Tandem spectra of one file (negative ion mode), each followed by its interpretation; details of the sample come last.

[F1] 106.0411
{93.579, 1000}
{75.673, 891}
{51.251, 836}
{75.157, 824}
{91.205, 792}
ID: Tentative composition C5H4N3-. A better scan would help confirm this. Some main peaks are unassigned, so the spectrum may be mixed. The spectrum may be mixed. Eluted at 16.4 min. CE 30.

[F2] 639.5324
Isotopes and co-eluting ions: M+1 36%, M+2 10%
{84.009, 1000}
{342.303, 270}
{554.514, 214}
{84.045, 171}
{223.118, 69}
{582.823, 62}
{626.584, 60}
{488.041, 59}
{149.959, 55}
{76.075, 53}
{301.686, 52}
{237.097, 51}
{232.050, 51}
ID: Unassigned. Eluted at 16.5 min. CE 30.

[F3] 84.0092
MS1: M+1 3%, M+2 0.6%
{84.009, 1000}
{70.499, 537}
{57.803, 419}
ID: Tentative composition C3H2NO2-. A better scan would help confirm this. Eluted at 16.5 min. CE 30.

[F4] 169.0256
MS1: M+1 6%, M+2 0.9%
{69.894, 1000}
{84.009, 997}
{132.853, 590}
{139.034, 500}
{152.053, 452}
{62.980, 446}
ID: Tentative composition C6H5N2O4-. Some main peaks are unassigned, so the spectrum may be mixed. Eluted at 16.5 min. CE 30.

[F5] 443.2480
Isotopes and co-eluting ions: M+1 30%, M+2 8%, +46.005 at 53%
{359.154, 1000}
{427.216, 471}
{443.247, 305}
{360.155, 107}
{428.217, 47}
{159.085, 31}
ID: Candidate ion formulas, none certain: C23H39O6S- 0.82; C19H39O11- 0.13. Top candidate: [M-H]- of C23H40O6S. Under C23H39O6S-: peaks explained: 427.216 C22H35O6S-, 359.154 C17H27O6S-. Eluted at 16.6 min. CE 30.

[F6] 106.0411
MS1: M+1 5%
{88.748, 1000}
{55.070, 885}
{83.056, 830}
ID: Tentative composition C5H4N3-. A better scan would help confirm this. Some main peaks are unassigned, so the spectrum may be mixed. Eluted at 16.7 min. CE 30.

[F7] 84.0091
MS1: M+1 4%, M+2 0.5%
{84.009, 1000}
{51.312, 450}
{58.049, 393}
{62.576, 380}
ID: Tentative composition C3H2NO2-. May be an in-source fragment. Some main peaks are unassigned, so the spectrum may be mixed. Eluted at 16.7 min. CE 30.

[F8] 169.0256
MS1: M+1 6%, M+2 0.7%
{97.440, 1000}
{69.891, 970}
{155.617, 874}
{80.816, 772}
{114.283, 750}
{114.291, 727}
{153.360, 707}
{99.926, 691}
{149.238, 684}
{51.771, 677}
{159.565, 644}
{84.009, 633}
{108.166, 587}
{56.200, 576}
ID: Tentative composition C6H5N2O4-. Some main peaks are unassigned, so the spectrum may be mixed. Eluted at 16.8 min. CE 30.

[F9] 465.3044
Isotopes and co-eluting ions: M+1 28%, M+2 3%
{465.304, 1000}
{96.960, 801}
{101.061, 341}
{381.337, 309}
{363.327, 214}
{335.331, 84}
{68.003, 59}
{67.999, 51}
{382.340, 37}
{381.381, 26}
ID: [M-H]- of C27H46O4S; probably cholesterol sulfate, CC(C)CCCC(C)C1CCC2C3CC=C4CC(OS(=O)(=O)O)CCC4(C)C3CCC12C or a near isomer. Class: Steroids and steroid derivatives. Estimated probability 0.82. Eluted at 16.8 min. CE 30.
Assigned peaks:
  465.304 C27H45O4S- (precursor)
  363.327 C24H43O2-
  335.331 C23H43O-
  101.061 C5H9O2-
  96.960 HO4S-
Candidates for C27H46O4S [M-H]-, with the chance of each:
  cholesterol sulfate, CC(C)CCCC(C)C1CCC2C3CC=C4CC(OS(=O)(=O)O)CCC4(C)C3CCC12C 0.44
  CC(CCC(C)(C)C)C1CCC2C3CC=C4CC(OS(=O)(=O)O)CCC4(C)C3CCC12C 0.04
  none of these 0.52

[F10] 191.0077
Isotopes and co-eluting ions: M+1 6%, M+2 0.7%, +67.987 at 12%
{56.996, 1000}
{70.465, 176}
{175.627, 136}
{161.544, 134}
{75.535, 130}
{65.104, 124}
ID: Ion formula C6H4N2NaO4-; adduct and structure open. Another ion of the same compound would help confirm this. Eluted at 16.9 min. CE 30.

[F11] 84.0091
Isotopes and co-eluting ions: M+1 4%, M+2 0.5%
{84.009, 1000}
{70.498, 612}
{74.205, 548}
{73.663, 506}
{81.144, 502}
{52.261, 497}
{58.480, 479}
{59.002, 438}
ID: Tentative composition C3H2NO2-. A better scan would help confirm this. Some main peaks are unassigned, so the spectrum may be mixed. Eluted at 17.0 min. CE 30.

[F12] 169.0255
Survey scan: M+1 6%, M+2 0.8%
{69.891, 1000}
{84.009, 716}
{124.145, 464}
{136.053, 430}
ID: Tentative composition C6H5N2O4-. Some main peaks are unassigned, so the spectrum may be mixed. Eluted at 17.1 min. CE 30.

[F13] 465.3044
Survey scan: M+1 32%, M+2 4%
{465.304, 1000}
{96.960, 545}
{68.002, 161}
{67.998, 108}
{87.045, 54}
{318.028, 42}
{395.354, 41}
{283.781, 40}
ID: C27H45O4S-; most likely C27H46O4S as [M-H]-. No structure assigned. Class: Steroids and steroid derivatives. A better scan would help confirm this. Estimated probability 0.86. Eluted at 17.2 min. CE 30.
Assigned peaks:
  465.304 C27H45O4S- (precursor)
  96.960 HO4S-
  87.045 C4H7O2-
Candidates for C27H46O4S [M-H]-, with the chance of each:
  cholesterol sulfate, CC(C)CCCC(C)C1CCC2C3CC=C4CC(OS(=O)(=O)O)CCC4(C)C3CCC12C 0.37
  CC(CCC(C)(C)C)C1CCC2C3CC=C4CC(OS(=O)(=O)O)CCC4(C)C3CCC12C 0.09
  CC(C)CCCC(C)C1CC2C3CC=C4CC(OS(=O)(=O)O)CCC4(C)C3CCC2(C)C1 0.07
  CCCCCCCCC1CCC2C3CC=C4CC(OS(=O)(=O)O)CCC4(C)C3CCC12C 0.03
  5a-cholest-7-en-3b-ol sulfate, CC(C)CCCC(C)C1CCC2C3=CCC4CC(OS(=O)(=O)O)CCC4(C)C3CCC21C 0.03
  none of these 0.41

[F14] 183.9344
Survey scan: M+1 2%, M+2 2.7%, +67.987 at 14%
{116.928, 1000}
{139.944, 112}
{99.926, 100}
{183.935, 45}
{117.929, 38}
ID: Reads as inorganic or metal-containing ion. Estimated probability 0.80. Eluted at 17.2 min. CE 30.

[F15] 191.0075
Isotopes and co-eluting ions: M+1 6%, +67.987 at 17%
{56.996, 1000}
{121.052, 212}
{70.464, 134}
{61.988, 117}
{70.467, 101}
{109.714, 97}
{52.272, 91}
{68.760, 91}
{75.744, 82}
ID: Ion formula C6H4N2NaO4-; adduct and structure open. Another ion of the same compound would help confirm this. Eluted at 17.2 min. CE 30.

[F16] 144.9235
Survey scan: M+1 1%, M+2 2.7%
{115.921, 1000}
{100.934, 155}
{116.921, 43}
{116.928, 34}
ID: Reads as inorganic or metal-containing ion. Estimated probability 0.80. Eluted at 17.3 min. CE 30.

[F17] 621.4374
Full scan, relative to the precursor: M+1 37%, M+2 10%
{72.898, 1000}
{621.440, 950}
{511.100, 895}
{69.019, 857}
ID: Tentative composition C36H61O8-. Some main peaks are unassigned, so the spectrum may be mixed. Eluted at 17.3 min. CE 30.

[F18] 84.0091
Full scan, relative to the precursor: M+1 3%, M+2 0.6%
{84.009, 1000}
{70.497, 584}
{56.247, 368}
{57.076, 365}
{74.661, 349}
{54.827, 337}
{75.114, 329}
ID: Tentative composition C3H2NO2-. May be an in-source fragment. Some main peaks are unassigned, so the spectrum may be mixed. Eluted at 17.3 min. CE 30.

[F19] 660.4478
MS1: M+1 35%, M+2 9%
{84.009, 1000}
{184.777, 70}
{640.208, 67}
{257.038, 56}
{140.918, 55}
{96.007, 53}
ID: Candidate ion formulas, none certain: C31H67NO11P- 0.37. Eluted at 17.3 min. CE 30.

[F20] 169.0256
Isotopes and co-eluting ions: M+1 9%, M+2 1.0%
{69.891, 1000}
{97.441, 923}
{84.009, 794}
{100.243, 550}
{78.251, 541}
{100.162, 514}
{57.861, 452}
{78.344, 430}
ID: Ion formula C6H5N2O4-; adduct and structure open. Some main peaks are unassigned, so the spectrum may be mixed. Eluted at 17.3 min. CE 30.

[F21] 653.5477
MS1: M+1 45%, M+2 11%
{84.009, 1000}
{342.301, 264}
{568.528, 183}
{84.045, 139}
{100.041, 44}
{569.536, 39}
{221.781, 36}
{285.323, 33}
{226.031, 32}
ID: Candidate ion formulas, none certain: C38H73N2O6- 0.66. Under C38H73N2O6-: peaks explained: 568.528 C35H70NO4-, 342.301 C20H40NO3-, 100.041 C4H6NO2-, 84.045 C4H6NO-, 84.009 C3H2NO2-. Eluted at 17.4 min. CE 30.

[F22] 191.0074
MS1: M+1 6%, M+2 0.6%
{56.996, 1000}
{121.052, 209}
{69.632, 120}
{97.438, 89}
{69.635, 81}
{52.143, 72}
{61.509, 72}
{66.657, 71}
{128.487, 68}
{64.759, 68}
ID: Tentative composition C6H4N2NaO4-. Another ion of the same compound would help confirm this. Eluted at 17.5 min. CE 30.

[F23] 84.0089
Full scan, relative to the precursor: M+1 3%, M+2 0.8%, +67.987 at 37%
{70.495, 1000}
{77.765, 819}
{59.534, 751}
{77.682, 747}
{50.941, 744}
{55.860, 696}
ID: Ion formula C3H2NO2-; adduct and structure open. May be an in-source fragment. Some main peaks are unassigned, so the spectrum may be mixed. Eluted at 17.5 min. CE 30.

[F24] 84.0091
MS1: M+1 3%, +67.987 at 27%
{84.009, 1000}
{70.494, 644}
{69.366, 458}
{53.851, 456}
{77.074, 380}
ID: Ion formula C3H2NO2-; adduct and structure open. May be an in-source fragment. Some main peaks are unassigned, so the spectrum may be mixed. Eluted at 17.8 min. CE 30.

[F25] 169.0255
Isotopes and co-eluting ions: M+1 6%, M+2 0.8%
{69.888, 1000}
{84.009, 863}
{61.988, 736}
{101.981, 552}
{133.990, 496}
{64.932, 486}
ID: Tentative composition C6H5N2O4-. Eluted at 17.9 min. CE 30.

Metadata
Instrument: Thermo Scientific Q Exactive Plus
MassIVE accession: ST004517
